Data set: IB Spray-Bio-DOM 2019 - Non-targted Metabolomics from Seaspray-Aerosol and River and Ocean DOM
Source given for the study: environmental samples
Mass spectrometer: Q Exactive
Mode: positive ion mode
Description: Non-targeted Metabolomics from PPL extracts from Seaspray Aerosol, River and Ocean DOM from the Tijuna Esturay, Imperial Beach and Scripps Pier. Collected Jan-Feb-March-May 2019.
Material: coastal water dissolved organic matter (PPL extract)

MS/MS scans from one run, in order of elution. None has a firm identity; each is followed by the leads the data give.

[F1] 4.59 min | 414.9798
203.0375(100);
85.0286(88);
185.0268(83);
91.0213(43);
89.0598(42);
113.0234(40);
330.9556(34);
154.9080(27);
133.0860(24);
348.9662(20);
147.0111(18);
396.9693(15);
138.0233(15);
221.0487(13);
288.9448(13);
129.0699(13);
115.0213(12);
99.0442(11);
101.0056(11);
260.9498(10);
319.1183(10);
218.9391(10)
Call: Precursor loses H2O to 396.9693. Fragments with one fitting formula: 133.0860 C6H13O3+, 129.0699 C10H9+, 113.0234 C5H5O3+, 99.0442 C5H7O2+, 89.0598 C4H9O2+, 85.0286 C4H5O2+. Commonly read as 133.0860 (polyethylene glycol unit), 89.0598 (polyethylene glycol unit), though other structures fit. No confident formula. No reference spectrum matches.

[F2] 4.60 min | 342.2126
117.0547(100) "C5H9O3+";
103.0754(52) "C5H11O2+";
147.1016(15) "C7H15O3+";
161.0810(9) "C7H13O4+";
198.9754(9);
342.2091(7) "precursor";
133.0860(5) "C6H13O3+";
158.0726(5);
89.0598(5) "C4H9O2+";
282.9966(5);
159.0805(4) "C11H11O+";
325.1857(4);
325.1286(3);
307.1179(3);
324.1451(3);
310.1290(2);
204.0780(2)
Call: Tentatively COCCOCCOCCOCCOCCOCC(=O)OC (C14H28O8, [M+NH4]+). Class: Carboxylic acids and derivatives. Confidence 0.61.
Candidates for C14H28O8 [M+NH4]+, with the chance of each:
- COCCOCCOCCOCCOCCOCC(=O)OC, p=0.61
- none of these, p=0.39

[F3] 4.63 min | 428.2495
103.0390(100) "C4H7O3+";
89.0598(73) "C4H9O2+";
133.0860(52) "C6H13O3+";
87.0442(49) "C4H7O2+";
428.2483(29) "precursor";
131.0703(18) "C6H11O3+";
147.0653(14) "C6H11O4+";
177.1123(11) "C8H17O4+";
175.0968(11) "C8H15O4+";
191.0914(9) "C8H15O5+";
393.1552(8);
375.1441(6);
103.0754(5) "C5H11O2+";
411.2223(5) "C18H35O10+";
347.1489(5);
393.1160(5);
207.1227(5) "C9H19O5+";
235.1177(4) "C10H19O6+";
163.0966(4) "C7H15O4+";
121.0859(4) "C5H13O3+";
329.1385(4);
411.1657(4)
Call: Likely formula C18H34O10 ([M+NH4]+, ion C18H38NO10+). Confidence 0.87.
Candidates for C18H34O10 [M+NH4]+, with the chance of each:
- O=C1COCCOCCOCCOCCOCCOCCOCCOCCO1 (in silico), p=0.19
- none of these, p=0.81

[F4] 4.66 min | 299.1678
299.1680(100) "precursor";
173.1325(28) "C13H17+";
95.0855(20) "C7H11+";
81.0701(20) "C6H9+";
123.1168(18) "C9H15+";
107.0855(17) "C8H11+";
143.0162(17) "C6H7O2S+";
93.0699(17) "C7H9+";
163.0754(12) "C10H11O2+";
131.0162(12) "C5H7O2S+";
121.1012(11) "C9H13+";
121.0648(9) "C8H9O+";
233.1537(9) "C15H21O2+";
105.0700(9) "C8H9+";
131.0856(9) "C10H11+";
135.0804(8) "C9H11O+";
187.1481(8) "C14H19+";
119.0857(8) "C9H11+";
221.0809(7);
145.1013(7) "C11H13+";
151.0755(7) "C9H11O2+";
149.1326(7) "C11H17+"
Call: Tentative composition C16H27O3S+. This scan alone may not settle the call. Confidence 0.74.

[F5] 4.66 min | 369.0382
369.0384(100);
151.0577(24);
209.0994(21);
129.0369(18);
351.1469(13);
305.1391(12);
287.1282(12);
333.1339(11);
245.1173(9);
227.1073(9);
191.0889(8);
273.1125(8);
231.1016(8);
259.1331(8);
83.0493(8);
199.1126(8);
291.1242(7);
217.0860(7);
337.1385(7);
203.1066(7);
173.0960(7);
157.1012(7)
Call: Fragments with one fitting formula: 157.1012 C12H13+, 83.0493 C5H7O+. Ranked ion formulas (unconfirmed): C16H18O4PS2+ (score 0.34, explains 61%). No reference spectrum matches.

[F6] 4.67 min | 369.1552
151.0578(100);
129.0369(86);
209.0993(85);
351.1465(65);
305.1392(61) "C17H21O5+";
287.1281(57) "C17H19O4+";
333.1339(50) "C18H21O6+";
245.1172(50) "C15H17O3+";
227.1075(44) "C15H15O2+";
83.0493(42) "C5H7O+";
231.1012(42) "C14H15O3+";
337.1376(40);
291.1244(40);
203.1065(39) "C13H15O2+";
273.1127(38) "C16H17O4+";
157.1012(37) "C12H13+";
173.0962(37) "C12H13O+";
189.0907(35) "C12H13O2+";
259.1331(35) "C16H19O3+";
199.1124(34) "C14H15O+";
217.1220(33) "C14H17O2+";
217.0861(33) "C13H13O3+"
Call: Likely formula C18H24O8 ([M+H]+, ion C18H25O8+). This scan alone may not settle the call. Confidence 0.86.

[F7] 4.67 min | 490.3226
103.0754(100) "C5H11O2+ (piece *CCOCCOC)";
89.0598(84) "C4H9O2+";
133.0860(66) "C6H13O3+";
147.1017(37) "C7H15O3+ (piece *CCOCCOCCOC)";
177.1123(18) "C8H17O4+";
473.2961(11) "C21H45O11+";
87.0442(9) "C4H7O2+";
117.0547(5) "C5H9O3+";
117.0910(4);
455.1498(3);
95.0492(3);
131.0702(3);
437.1346(3);
458.1976(2);
391.1386(2);
221.1383(2);
409.1494(2);
377.1212(2);
103.0391(2);
175.0755(2);
359.1129(2);
472.1679(2)
Call: Likely COCCOCCOCCOCCOCCOCCOCCOCCOCCOCCO (C21H44O11, [M+NH4]+). Class: Organooxygen compounds. Confidence 0.74.
Candidates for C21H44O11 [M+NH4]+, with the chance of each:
- COCCOCCOCCOCCOCCOCCOCCOCCOCCOCCO, p=0.74
- none of these, p=0.26

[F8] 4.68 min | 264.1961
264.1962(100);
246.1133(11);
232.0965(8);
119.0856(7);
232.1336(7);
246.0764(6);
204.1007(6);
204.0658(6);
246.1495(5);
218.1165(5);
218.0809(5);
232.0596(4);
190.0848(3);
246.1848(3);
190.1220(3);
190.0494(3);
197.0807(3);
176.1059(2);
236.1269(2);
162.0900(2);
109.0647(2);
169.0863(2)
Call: Ion formula C16H26NO2+; adduct and structure open.

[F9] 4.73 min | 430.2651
99.0442(100) "C5H7O2+";
87.0442(57) "C4H7O2+";
117.0547(43) "C5H9O3+";
89.0598(34) "C4H9O2+";
131.0704(29) "C6H11O3+";
133.0860(22) "C6H13O3+";
395.1335(17);
349.1286(12);
377.1232(11);
161.0810(10) "C7H13O4+";
335.1133(9);
289.1074(8);
331.1180(8);
395.1727(8);
377.1611(8);
367.1400(8);
317.1024(8);
175.0968(7) "C8H15O4+";
413.1388(7);
413.2364(7);
303.1235(6);
363.1083(6)
Call: [M+NH4]+ of C18H36O10; a weak lead is COC(=O)CCOCCOCCOCCOCCOCCOCCOCCO or something close to it. Confidence 0.51.
Candidates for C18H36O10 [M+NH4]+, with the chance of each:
- COC(=O)CCOCCOCCOCCOCCOCCOCCOCCO, p=0.27
- none of these, p=0.73

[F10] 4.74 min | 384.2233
117.0547(100) "C5H9O3+";
384.2229(93) "precursor";
349.1298(24);
367.1373(22);
321.1349(14);
303.1238(13);
366.1567(11);
331.1188(10);
161.0812(9) "C7H13O4+";
352.1395(9);
349.1665(8);
101.0598(8) "C5H9O2+";
331.1557(8);
306.1361(8);
289.1079(8);
334.1313(7);
89.0598(7) "C4H9O2+";
275.1290(6);
285.1134(6);
348.1493(6);
261.1133(6);
215.1073(6)
Call: Likely formula C16H30O9 ([M+NH4]+, ion C16H34NO9+). Confidence 0.79.

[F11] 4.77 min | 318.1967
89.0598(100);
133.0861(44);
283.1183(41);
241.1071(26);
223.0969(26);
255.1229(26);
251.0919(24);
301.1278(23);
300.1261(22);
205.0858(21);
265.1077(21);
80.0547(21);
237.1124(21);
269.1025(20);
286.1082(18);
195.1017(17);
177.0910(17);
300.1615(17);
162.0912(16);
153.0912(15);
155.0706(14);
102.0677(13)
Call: Fragments with one fitting formula: 89.0598 C4H9O2+. Commonly read as 89.0598 (polyethylene glycol unit), though other structures fit. No confident formula. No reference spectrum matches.

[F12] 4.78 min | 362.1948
89.0598(100) "C4H9O2+";
107.0259(96) "C4H8ClO+";
151.0522(70) "C6H12ClO2+";
133.0860(65) "C6H13O3+";
345.1680(51) "C14H30ClO7+";
362.1955(35) "precursor";
195.0785(32) "C8H16ClO3+";
177.1123(16) "C8H17O4+";
239.1075(5);
344.1510(4);
309.1331(4);
344.1866(3);
301.1412(3);
327.1420(3);
295.0810(3);
257.1157(3);
327.1114(3);
299.1128(3);
87.0442(3);
267.0856(2);
281.1023(2);
344.1144(2)
Call: Tentatively OCCOCCOCCOCCOCCOCCOCCCl (C14H29ClO7, [M+NH4]+). Class: Organooxygen compounds. Confidence 0.62.
Candidates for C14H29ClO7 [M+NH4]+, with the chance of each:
- OCCOCCOCCOCCOCCOCCOCCCl, p=0.62
- none of these, p=0.38

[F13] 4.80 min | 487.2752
117.0547(100) "C5H9O3+";
89.0598(37) "C4H9O2+";
133.0860(21) "C6H13O3+";
161.0810(8) "C7H13O4+";
87.0442(5) "C4H7O2+";
177.1124(4) "C8H17O4+"
Call: Tentatively COC(=O)COCCOCCOCCOCCOCCOCCOCCOCCOCCO (C21H42O12, [M+H]+). Class: Carboxylic acids and derivatives. Confidence 0.63.
Candidates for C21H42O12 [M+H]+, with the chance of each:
- COC(=O)COCCOCCOCCOCCOCCOCCOCCOCCOCCO, p=0.63
- O=C(O)CCOCCOCCOCCOCCOCCOCCOCCOCCOCCO, p=0.07
- none of these, p=0.30

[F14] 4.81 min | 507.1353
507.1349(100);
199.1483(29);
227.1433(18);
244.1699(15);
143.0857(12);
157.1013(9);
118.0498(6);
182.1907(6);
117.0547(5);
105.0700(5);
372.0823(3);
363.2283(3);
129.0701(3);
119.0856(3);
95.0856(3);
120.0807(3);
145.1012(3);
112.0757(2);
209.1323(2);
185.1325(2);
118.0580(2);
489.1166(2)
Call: Fragments with one fitting formula: 157.1013 C12H13+, 145.1012 C11H13+, 143.0857 C11H11+, 129.0701 C10H9+, 120.0807 C8H10N+, 119.0856 C9H11+, 118.0498 C4H8NO3+, 117.0547 C5H9O3+, 112.0757 C6H10NO+, 105.0700 C8H9+, 95.0856 C7H11+. Ranked ion formulas (unconfirmed): C17H29N2NaO12P+ (score 0.08, explains 93%). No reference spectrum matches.

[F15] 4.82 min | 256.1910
256.1911(100) "precursor";
224.0920(15);
196.0968(14);
136.0758(7) "C8H10NO+";
124.0758(6) "C7H10NO+";
133.1013(6) "C10H13+";
93.0700(6) "C7H9+";
164.0705(5);
107.0856(5) "C8H11+";
238.1085(4);
85.0888(4);
206.1175(4);
182.0809(4);
84.0809(3) "C5H10N+";
238.1800(3) "C14H24NO2+";
210.1123(3);
192.0653(3);
109.1013(3) "C8H13+";
98.0965(3) "C6H12N+";
238.1445(3);
196.1695(2) "C12H22NO+";
178.0850(2)
Call: Tentative composition C14H26NO3+. This scan alone may not settle the call. Confidence 0.80.

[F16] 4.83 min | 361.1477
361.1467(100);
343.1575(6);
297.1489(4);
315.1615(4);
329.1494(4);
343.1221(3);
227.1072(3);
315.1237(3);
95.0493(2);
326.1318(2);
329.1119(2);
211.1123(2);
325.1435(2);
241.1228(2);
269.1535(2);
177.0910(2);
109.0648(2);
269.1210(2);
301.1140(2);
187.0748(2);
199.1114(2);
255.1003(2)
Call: Tentative composition C14H26NaO9+. This ion alone may not settle the call.

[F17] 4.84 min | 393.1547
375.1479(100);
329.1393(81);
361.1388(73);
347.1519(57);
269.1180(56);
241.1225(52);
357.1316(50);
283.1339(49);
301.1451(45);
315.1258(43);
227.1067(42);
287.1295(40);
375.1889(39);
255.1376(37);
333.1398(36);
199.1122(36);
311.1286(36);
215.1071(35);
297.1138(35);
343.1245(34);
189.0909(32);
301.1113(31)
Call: Precursor loses CH2O2 + H2O to 329.1393. No confident formula. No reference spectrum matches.

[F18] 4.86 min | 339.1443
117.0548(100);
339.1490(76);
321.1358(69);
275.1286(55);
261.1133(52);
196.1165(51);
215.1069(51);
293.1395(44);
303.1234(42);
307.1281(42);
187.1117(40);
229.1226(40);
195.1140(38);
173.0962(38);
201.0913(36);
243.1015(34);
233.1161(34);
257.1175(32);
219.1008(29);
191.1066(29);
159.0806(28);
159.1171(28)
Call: Precursor loses 2 H2O to 303.1234, CH2O2 to 293.1395, CH2O2 + H2O to 275.1286, C6H12O6 to 159.0806. Fragments with one fitting formula: 159.1171 C12H15+, 117.0548 C5H9O3+. No confident formula. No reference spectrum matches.

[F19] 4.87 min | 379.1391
379.1425(100) "precursor";
347.1606(75);
361.1316(58);
315.1243(54);
361.1708(53);
333.1343(46) "C18H21O6+";
347.1212(41);
227.1068(39) "C15H15O2+";
315.1602(37);
269.1179(37) "C17H17O3+";
287.1302(36);
343.1555(35);
241.1227(32) "C16H17O2+";
297.1489(32);
301.1095(30);
255.1010(29) "C16H15O3+";
343.1187(29) "C19H19O6+";
199.1118(28) "C14H15O+";
213.0910(28) "C14H13O2+";
255.1378(27) "C17H19O2+";
273.1141(26);
229.1221(26) "C15H17O2+"
Call: Ion formula C19H23O8+; adduct and structure open. Confidence 0.98.

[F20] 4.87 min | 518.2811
117.0546(100) "C5H9O3+";
103.0390(56) "C4H7O3+";
161.0809(11) "C7H13O4+";
89.0597(7) "C4H9O2+";
87.0441(6) "C4H7O2+";
103.0753(6) "C5H11O2+";
147.0652(6) "C6H11O4+";
133.0859(5) "C6H13O3+";
131.0703(3);
147.1015(2);
235.1176(2)
Call: Tentatively COC(=O)COCCOCCOCCOCCOCCOCCOCCOCCOCC(=O)O (C21H40O13, [M+NH4]+). Class: Carboxylic acids and derivatives. Confidence 0.67.
Candidates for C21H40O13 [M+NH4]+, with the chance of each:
- COC(=O)COCCOCCOCCOCCOCCOCCOCCOCCOCC(=O)O, p=0.67
- none of these, p=0.33

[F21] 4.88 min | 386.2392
117.0547(100) "C5H9O3+";
103.0754(43) "C5H11O2+";
351.1444(23);
147.1017(18) "C7H15O3+";
333.1338(13);
305.1390(13);
369.1542(13);
266.1026(13);
161.0811(10) "C7H13O4+";
287.1283(10);
323.1495(9);
291.1230(8);
273.1125(7);
89.0597(7) "C4H9O2+";
245.1173(7);
351.1068(7);
323.1129(6);
308.1151(5);
259.1330(5);
231.1021(5);
326.1252(5);
319.1180(5)
Call: [M+NH4]+ of C16H32O9; a weak lead is COCCOCCOCCOCCOCCOCCOCC(=O)OC or something close to it. Class: Carboxylic acids and derivatives. Confidence 0.50.
Candidates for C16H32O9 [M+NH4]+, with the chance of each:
- COCCOCCOCCOCCOCCOCCOCC(=O)OC, p=0.35
- COCCOCCOCCOCCOCCOCCOCCC(=O)O, p=0.05
- none of these, p=0.60

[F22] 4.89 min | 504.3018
117.0547(100) "C5H9O3+";
89.0598(49) "C4H9O2+ (piece *CCOCCO)";
133.0860(34) "C6H13O3+ (piece *CCOCCOCCO)";
161.0811(11) "C7H13O4+";
177.1125(9) "C8H17O4+ (piece *CCOCCOCCOCCO)";
87.0443(7) "C4H7O2+";
103.0391(3);
131.0706(2);
487.2700(2);
95.0493(2)
Call: Likely COC(=O)COCCOCCOCCOCCOCCOCCOCCOCCOCCO (C21H42O12, [M+NH4]+). Class: Carboxylic acids and derivatives. Confidence 0.77.
Candidates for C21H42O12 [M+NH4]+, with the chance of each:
- COC(=O)COCCOCCOCCOCCOCCOCCOCCOCCOCCO, p=0.77
- none of these, p=0.23
